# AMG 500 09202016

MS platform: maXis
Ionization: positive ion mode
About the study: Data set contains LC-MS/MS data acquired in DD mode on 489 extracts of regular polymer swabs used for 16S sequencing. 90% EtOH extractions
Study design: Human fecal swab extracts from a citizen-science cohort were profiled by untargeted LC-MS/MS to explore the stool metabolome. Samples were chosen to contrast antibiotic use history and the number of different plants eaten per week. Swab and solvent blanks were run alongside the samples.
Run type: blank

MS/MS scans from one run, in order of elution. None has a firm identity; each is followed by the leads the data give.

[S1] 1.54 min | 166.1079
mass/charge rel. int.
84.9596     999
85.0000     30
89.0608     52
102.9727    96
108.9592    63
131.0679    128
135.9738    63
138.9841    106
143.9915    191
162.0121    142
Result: Best ion formula, uncertain: C6H16NO4+. This spectrum alone may not be enough to confirm it. Some main peaks are unassigned, so the spectrum may be mixed.

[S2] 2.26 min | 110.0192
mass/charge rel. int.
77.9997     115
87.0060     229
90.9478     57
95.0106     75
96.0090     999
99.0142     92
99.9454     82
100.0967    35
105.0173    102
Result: Probably not a sample metabolite as such: magnesium adduct ion, MgC2H7O2Na+. A better scan would help confirm this.

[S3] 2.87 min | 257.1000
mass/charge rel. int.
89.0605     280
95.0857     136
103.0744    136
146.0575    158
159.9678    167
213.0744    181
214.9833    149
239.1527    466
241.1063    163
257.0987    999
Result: No confident formula. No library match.

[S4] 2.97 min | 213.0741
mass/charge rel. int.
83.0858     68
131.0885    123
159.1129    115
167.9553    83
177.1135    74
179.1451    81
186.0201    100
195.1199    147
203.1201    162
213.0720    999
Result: No confident formula. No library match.

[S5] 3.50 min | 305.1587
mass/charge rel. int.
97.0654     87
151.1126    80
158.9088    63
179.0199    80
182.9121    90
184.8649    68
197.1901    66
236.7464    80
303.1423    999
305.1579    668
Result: Ranked ion formulas (unconfirmed): C14H25O7+ (48% of fragment height). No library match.

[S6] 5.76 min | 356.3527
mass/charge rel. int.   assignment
123.1185    92
131.0865    166
142.1225    145         C8H16NO+
149.1286    120
178.1654    113
205.1982    117
245.2292    109
331.1376    102
338.3431    999         C22H44NO+
345.1488    124
Result: C22H46NO2+; most likely C22H45NO2 as [M+H]+. No structure assigned.

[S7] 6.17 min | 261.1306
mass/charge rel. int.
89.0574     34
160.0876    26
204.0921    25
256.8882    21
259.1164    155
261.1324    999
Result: Best ion formula, uncertain: C10H22NaO6+.

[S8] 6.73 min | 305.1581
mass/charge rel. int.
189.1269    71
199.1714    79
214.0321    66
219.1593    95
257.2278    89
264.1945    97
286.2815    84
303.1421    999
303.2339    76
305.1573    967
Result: Ranked ion formulas (unconfirmed): C14H25O7+ (41% of fragment height). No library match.

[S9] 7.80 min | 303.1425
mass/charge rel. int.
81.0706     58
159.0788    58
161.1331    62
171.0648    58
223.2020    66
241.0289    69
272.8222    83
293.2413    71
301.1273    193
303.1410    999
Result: No confident formula. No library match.

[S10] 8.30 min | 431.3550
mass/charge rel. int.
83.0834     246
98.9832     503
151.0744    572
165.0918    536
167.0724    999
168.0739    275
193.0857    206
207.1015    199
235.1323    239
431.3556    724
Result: Ranked ion formulas (unconfirmed): C25H51O3S+ (48% of fragment height). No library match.

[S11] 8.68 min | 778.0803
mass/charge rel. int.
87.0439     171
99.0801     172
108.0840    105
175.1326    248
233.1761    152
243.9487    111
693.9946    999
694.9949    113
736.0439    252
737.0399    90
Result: No confident formula. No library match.

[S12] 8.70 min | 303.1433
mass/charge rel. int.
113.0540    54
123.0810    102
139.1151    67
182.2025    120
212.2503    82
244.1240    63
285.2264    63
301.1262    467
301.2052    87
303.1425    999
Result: Losses from the precursor: C6H12O6 to 123.0810. No confident formula. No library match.

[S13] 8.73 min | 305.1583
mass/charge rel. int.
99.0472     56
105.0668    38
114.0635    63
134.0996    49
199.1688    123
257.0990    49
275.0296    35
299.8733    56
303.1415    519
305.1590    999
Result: Ranked ion formulas (unconfirmed): C14H25O7+ (41% of fragment height). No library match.

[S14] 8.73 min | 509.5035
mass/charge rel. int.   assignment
253.2641    222         C16H33N2+
254.2470    667         C16H32NO+
255.2536    170
271.2713    445
281.2940    195         C18H37N2+
282.2802    999         C18H36NO+
283.2862    312
299.3008    184
310.3174    224
509.5023    485         C32H65N2O2+ (precursor)
Result: Best ion formula, uncertain: C32H65N2O2+.
Chance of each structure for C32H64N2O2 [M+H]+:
14% N-[2-(tetradecanoylamino)ethyl]hexadecanamide, CCCCCCCCCCCCCCCC(=O)NCCNC(=O)CCCCCCCCCCCCC
4% N-[4-(tetradecanoylamino)butyl]tetradecanamide, CCCCCCCCCCCCCC(=O)NCCCCNC(=O)CCCCCCCCCCCCC
82% not listed

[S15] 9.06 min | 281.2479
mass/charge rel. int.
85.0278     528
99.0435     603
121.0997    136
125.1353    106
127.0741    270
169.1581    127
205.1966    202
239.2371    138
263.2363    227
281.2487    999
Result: Losses from the precursor: H2O to 263.2363, C2H2O to 239.2371. No confident formula. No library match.

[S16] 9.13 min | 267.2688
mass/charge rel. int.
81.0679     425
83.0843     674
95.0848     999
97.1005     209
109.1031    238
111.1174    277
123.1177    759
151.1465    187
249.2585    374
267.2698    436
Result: Best ion formula, uncertain: C18H35O+. A better scan would help confirm this.

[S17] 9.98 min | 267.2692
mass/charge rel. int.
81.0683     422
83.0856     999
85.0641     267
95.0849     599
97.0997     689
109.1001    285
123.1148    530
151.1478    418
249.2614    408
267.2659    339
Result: Best ion formula, uncertain: C18H35O+. Possibly formed in the source.

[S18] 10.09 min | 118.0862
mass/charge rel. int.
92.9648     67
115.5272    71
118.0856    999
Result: Best ion formula, uncertain: C5H12NO2+. A better scan would help confirm this.

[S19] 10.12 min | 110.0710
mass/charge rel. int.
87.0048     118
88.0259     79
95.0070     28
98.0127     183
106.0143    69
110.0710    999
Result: C5H8N3+; most likely C5H7N3 as [M+H]+. No structure assigned.

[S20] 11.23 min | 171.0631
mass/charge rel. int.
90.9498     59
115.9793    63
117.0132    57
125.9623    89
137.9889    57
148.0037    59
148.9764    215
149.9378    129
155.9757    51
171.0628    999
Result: Best ion formula, uncertain: C6H12NaO4+. Another ion of the same compound would help confirm this.

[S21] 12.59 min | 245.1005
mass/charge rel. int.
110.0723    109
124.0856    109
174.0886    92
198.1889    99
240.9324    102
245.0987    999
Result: Best ion formula, uncertain: C10H14N4NaO2+.

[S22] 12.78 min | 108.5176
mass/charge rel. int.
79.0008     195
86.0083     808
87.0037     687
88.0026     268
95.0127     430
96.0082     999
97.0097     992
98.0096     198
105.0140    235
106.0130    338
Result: No confident formula. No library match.
